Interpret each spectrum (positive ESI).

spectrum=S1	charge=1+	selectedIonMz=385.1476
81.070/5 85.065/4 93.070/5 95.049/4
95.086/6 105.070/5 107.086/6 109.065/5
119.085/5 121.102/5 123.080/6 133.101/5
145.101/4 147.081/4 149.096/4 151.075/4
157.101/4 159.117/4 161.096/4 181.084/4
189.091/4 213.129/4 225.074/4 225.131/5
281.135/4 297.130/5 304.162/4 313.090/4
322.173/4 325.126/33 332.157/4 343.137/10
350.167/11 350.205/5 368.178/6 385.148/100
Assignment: Tentative composition C16H26NaO9+. (p = 0.53). RT = 437 s.
Peaks:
385.148 = C16H26NaO9+ precursor
343.137 = C14H24NaO8+ (C2H2O lost)
325.126 = C14H22NaO7+ (C2H4O2 lost)
313.090 = C12H18NaO8+ (C4H8O lost)
225.074 = C9H14NaO5+
189.091 = C12H13O2+
181.084 = C8H14NaO3+
161.096 = C11H13O+
159.117 = C12H15+
157.101 = C12H13+
151.075 = C9H11O2+
149.096 = C10H13O+
147.081 = C10H11O+
145.101 = C11H13+
133.101 = C10H13+
123.080 = C8H11O+
121.102 = C9H13+
119.085 = C9H11+
109.065 = C7H9O+
107.086 = C8H11+
105.070 = C8H9+
95.086 = C7H11+
95.049 = C6H7O+
93.070 = C7H9+
85.065 = C5H9O+
81.070 = C6H9+

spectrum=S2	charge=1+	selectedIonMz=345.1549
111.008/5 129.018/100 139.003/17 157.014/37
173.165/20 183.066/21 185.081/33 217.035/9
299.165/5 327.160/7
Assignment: Tentative composition C16H25O8+. (p = 0.84). RT = 437 s.
Peaks:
217.035 = C8H9O7+
185.081 = C9H13O4+
183.066 = C9H11O4+
157.014 = C6H5O5+
129.018 = C5H5O4+
111.008 = C5H3O3+

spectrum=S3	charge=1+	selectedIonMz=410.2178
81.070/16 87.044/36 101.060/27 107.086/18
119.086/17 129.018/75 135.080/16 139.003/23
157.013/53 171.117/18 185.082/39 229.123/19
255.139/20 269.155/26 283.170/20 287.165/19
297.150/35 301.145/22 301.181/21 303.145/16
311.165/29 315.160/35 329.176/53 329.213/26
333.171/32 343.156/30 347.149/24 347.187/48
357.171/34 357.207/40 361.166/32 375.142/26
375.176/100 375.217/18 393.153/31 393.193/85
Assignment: C21H32NO7+; most likely C21H28O7 as [M+NH4]+. No structure assigned. (p = 0.93). RT = 442 s.
Peaks:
357.171 = C21H25O5+ (2 H2O + NH3 lost)
347.149 = C19H23O6+ (C2H9NO lost)
329.176 = C20H25O4+ (CH7NO3 lost)
315.160 = C19H23O4+ (C2H9NO3 lost)
311.165 = C20H23O3+ (CH9NO4 lost)
303.145 = C14H23O7+
301.181 = C19H25O3+
287.165 = C18H23O3+
283.170 = C19H23O2+
269.155 = C18H21O2+
229.123 = C15H17O2+
185.082 = C9H13O4+
171.117 = C13H15+
157.013 = C6H5O5+
135.080 = C9H11O+
129.018 = C5H5O4+
119.086 = C9H11+
107.086 = C8H11+
101.060 = C5H9O2+
87.044 = C4H7O2+
81.070 = C6H9+

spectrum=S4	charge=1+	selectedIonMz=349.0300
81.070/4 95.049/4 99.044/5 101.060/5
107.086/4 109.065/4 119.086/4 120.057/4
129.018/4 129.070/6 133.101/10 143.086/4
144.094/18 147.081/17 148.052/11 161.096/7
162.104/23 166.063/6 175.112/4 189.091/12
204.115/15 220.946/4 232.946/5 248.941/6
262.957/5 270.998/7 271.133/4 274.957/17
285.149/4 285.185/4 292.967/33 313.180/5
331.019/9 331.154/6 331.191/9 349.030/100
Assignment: Mass differences fit H2O to 331.019, C4H8 to 292.967. By mass alone: 143.086 C11H11+, 133.101 C10H13+, 129.070 C10H9+, 129.018 C5H5O4+, 119.086 C9H11+, 109.065 C7H9O+, 107.086 C8H11+, 101.060 C5H9O2+, 99.044 C5H7O2+, 95.049 C6H7O+, 81.070 C6H9+. Formula candidates: C14H14BrN4O2+ (score 0.45, explains 78%); C17H14ClO4S+ (score 0.43, explains 86%). RT = 443 s

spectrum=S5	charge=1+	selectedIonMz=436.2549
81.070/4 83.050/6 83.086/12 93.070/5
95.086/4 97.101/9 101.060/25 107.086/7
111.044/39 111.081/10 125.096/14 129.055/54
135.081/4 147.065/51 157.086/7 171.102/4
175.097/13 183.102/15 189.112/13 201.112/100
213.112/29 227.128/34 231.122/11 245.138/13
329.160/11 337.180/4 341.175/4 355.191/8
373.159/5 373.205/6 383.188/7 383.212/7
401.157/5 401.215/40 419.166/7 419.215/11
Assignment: Tentatively (AA-BD)2 linear, O=C(O)CCCCC(=O)OCCCCOC(=O)CCCCC(=O)OCCCCO (C20H34O9, [M+NH4]+). (p = 0.59). RT = 453 s.
Peaks:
245.138 = C12H21O5+
231.122 = C11H19O5+
227.128 = C12H19O4+
213.112 = C11H17O4+
201.112 = C10H17O4+
189.112 = C9H17O4+
183.102 = C10H15O3+
175.097 = C8H15O4+
171.102 = C9H15O3+
157.086 = C8H13O3+
147.065 = C6H11O4+
135.081 = C9H11O+
129.055 = C6H9O3+
125.096 = C8H13O+
111.081 = C7H11O+
111.044 = C6H7O2+
107.086 = C8H11+
101.060 = C5H9O2+
97.101 = C7H13+
95.086 = C7H11+
93.070 = C7H9+
83.086 = C6H11+
83.050 = C5H7O+
81.070 = C6H9+
Candidates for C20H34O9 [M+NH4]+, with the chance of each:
(AA-BD)2 linear, O=C(O)CCCCC(=O)OCCCCOC(=O)CCCCC(=O)OCCCCO: 0.59
none of these: 0.41

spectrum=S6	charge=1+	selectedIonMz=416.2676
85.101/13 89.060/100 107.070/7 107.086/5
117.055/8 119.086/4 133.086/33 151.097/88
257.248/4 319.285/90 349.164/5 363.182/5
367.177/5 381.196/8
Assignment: Tentatively 2-[2-(2-dodecoxyethoxy)ethoxy]ethyl hydrogen sulfate, CCCCCCCCCCCCOCCOCCOCCOS(=O)(=O)O or a related isomer (C18H38O7S, [M+NH4]+). (p = 0.51). RT = 460 s.
Peaks:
319.285 = C18H39O4+ (H3NO3S lost)
257.248 = C16H33O2+
151.097 = C6H15O4+
133.086 = C6H13O3+
119.086 = C9H11+
117.055 = C5H9O3+
107.086 = C8H11+
107.070 = C4H11O3+
89.060 = C4H9O2+
85.101 = C6H13+
Candidates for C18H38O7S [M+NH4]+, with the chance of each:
2-[2-(2-dodecoxyethoxy)ethoxy]ethyl hydrogen sulfate, CCCCCCCCCCCCOCCOCCOCCOS(=O)(=O)O: 0.34
none of these: 0.66

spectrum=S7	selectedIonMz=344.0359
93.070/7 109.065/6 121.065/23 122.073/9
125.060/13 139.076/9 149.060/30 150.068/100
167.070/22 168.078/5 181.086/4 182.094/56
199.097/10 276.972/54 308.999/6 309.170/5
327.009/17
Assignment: Mass differences fit NH3 to 327.009. By mass alone: 139.076 C8H11O2+, 125.060 C7H9O2+, 121.065 C8H9O+, 109.065 C7H9O+, 93.070 C7H9+. Formula candidates: C14H15ClNO5S+ (score 0.37, explains 92%). RT = 463 s

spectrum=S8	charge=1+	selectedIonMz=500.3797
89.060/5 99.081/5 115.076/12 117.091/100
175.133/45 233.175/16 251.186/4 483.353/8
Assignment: [M+NH4]+ of C24H50O9, probably PPG (8), CC(O)COC(C)COC(C)COC(C)COC(C)COC(C)COC(C)COC(C)CO. (p = 0.74). RT = 470 s.
Peaks:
483.353 = C24H51O9+ (NH3 lost)
251.186 = C12H27O5+
233.175 = C12H25O4+
175.133 = C9H19O3+
117.091 = C6H13O2+
115.076 = C6H11O2+
99.081 = C6H11O+
89.060 = C4H9O2+ (*COC(C)CO)
Candidates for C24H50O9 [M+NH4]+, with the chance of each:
PPG (8), CC(O)COC(C)COC(C)COC(C)COC(C)COC(C)COC(C)COC(C)CO: 0.74
OCCCOCCCOCCCOCCCOCCCOCCCOCCCOCCCO: 0.05
CC(O)COC(C)COC(C)COC(C)COCC(C)OCC(C)OCC(C)OCC(C)O: 0.04
none of these: 0.17

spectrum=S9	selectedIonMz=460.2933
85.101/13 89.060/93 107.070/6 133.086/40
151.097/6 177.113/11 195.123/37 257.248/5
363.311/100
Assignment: Likely CCCCCCCCCCCCOCCOCCOCCOCCOS(=O)(=O)O or a close isomer (C20H42O8S, [M+NH4]+). (p = 0.75). RT = 481 s.
Peaks:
363.311 = C20H43O5+ (H3NO3S lost)
257.248 = C16H33O2+
195.123 = C8H19O5+
177.113 = C8H17O4+
151.097 = C6H15O4+
133.086 = C6H13O3+
107.070 = C4H11O3+
89.060 = C4H9O2+
85.101 = C6H13+
Candidates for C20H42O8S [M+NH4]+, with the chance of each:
CCCCCCCCCCCCOCCOCCOCCOCCOS(=O)(=O)O: 0.75
none of these: 0.25

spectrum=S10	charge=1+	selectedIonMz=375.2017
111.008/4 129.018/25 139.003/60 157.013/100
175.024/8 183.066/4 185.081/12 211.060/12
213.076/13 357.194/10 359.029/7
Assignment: C18H31O8+; most likely C18H30O8 as [M+H]+. No structure assigned. (p = 0.84). RT = 483 s.
Peaks:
213.076 = C10H13O5+
185.081 = C9H13O4+
183.066 = C9H11O4+
175.024 = C6H7O6+
157.013 = C6H5O5+
129.018 = C5H5O4+
111.008 = C5H3O3+

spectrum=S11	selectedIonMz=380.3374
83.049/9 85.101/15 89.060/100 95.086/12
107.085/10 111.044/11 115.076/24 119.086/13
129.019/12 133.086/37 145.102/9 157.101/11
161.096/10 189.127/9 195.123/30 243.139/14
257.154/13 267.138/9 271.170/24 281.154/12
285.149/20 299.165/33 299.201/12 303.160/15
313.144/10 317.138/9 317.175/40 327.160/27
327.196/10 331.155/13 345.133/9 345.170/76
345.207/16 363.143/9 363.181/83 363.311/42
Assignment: Likely 3,6,9,12-Tetraoxatetracosan-1-ol, CCCCCCCCCCCCOCCOCCOCCOCCO or a close isomer (C20H42O5, [M+NH4]+). Much of the strong signal is not assigned to this ion. RT = 483 s

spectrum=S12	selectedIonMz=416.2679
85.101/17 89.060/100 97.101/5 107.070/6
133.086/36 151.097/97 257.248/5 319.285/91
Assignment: Tentatively 2-[2-(2-dodecoxyethoxy)ethoxy]ethyl hydrogen sulfate, CCCCCCCCCCCCOCCOCCOCCOS(=O)(=O)O or a related isomer (C18H38O7S, [M+NH4]+). (p = 0.52). RT = 484 s.
Peaks:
319.285 = C18H39O4+ (H3NO3S lost)
257.248 = C16H33O2+
151.097 = C6H15O4+
133.086 = C6H13O3+
107.070 = C4H11O3+
97.101 = C7H13+
89.060 = C4H9O2+
85.101 = C6H13+
Candidates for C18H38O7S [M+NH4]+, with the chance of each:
2-[2-(2-dodecoxyethoxy)ethoxy]ethyl hydrogen sulfate, CCCCCCCCCCCCOCCOCCOCCOS(=O)(=O)O: 0.47
none of these: 0.53

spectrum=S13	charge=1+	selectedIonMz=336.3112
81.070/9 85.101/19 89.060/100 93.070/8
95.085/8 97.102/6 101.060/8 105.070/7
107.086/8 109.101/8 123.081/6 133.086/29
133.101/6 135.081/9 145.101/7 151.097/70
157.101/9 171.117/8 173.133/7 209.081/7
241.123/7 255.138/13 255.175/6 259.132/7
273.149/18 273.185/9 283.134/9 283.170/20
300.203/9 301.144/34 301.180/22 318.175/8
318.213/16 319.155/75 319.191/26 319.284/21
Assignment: Likely Triethylene Glycol Monododecyl Ether, CCCCCCCCCCCCOCCOCCOCCO or a close isomer (C18H38O4, [M+NH4]+). (p = 0.87). RT = 487 s.
Peaks:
319.284 = C18H39O4+ (NH3 lost)
151.097 = C6H15O4+
133.101 = C10H13+
123.081 = C8H11O+
109.101 = C8H13+
107.086 = C8H11+
105.070 = C8H9+
101.060 = C5H9O2+
97.102 = C7H13+
95.085 = C7H11+
93.070 = C7H9+
85.101 = C6H13+
81.070 = C6H9+
Candidates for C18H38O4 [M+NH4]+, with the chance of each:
Triethylene Glycol Monododecyl Ether, CCCCCCCCCCCCOCCOCCOCCO: 0.37
none of these: 0.63

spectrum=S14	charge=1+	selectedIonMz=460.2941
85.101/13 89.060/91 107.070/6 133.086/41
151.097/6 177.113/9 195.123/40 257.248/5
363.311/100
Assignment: Likely CCCCCCCCCCCCOCCOCCOCCOCCOS(=O)(=O)O or a close isomer (C20H42O8S, [M+NH4]+). (p = 0.75). RT = 488 s.
Peaks:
363.311 = C20H43O5+ (H3NO3S lost)
257.248 = C16H33O2+
195.123 = C8H19O5+
177.113 = C8H17O4+
151.097 = C6H15O4+
133.086 = C6H13O3+
107.070 = C4H11O3+
89.060 = C4H9O2+
85.101 = C6H13+
Candidates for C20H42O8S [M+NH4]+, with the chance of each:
CCCCCCCCCCCCOCCOCCOCCOCCOS(=O)(=O)O: 0.75
none of these: 0.25

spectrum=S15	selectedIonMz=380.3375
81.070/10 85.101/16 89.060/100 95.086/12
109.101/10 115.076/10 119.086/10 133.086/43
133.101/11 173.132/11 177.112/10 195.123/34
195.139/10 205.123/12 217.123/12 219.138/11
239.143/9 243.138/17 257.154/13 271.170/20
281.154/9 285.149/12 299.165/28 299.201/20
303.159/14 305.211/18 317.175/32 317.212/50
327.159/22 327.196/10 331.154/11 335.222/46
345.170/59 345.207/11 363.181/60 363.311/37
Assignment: Likely 3,6,9,12-Tetraoxatetracosan-1-ol, CCCCCCCCCCCCOCCOCCOCCOCCO or a close isomer (C20H42O5, [M+NH4]+). Much of the strong signal is not assigned to this ion. RT = 490 s

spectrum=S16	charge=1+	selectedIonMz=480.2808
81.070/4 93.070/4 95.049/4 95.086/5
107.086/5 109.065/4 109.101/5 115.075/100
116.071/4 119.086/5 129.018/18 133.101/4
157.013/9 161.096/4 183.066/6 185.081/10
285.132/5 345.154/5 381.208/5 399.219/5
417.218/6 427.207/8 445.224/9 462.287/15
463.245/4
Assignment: C22H42NO10+; most likely C22H38O10 as [M+NH4]+. No structure assigned. This scan alone may not settle the call. (p = 0.92). RT = 491 s.
Peaks:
185.081 = C9H13O4+
183.066 = C9H11O4+
161.096 = C11H13O+
157.013 = C6H5O5+
133.101 = C10H13+
129.018 = C5H5O4+
119.086 = C9H11+
115.075 = C6H11O2+
109.101 = C8H13+
109.065 = C7H9O+
107.086 = C8H11+
95.086 = C7H11+
95.049 = C6H7O+
93.070 = C7H9+
81.070 = C6H9+

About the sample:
Source given for the study: environmental samples
Mass spectrometer: Q Exactive
Study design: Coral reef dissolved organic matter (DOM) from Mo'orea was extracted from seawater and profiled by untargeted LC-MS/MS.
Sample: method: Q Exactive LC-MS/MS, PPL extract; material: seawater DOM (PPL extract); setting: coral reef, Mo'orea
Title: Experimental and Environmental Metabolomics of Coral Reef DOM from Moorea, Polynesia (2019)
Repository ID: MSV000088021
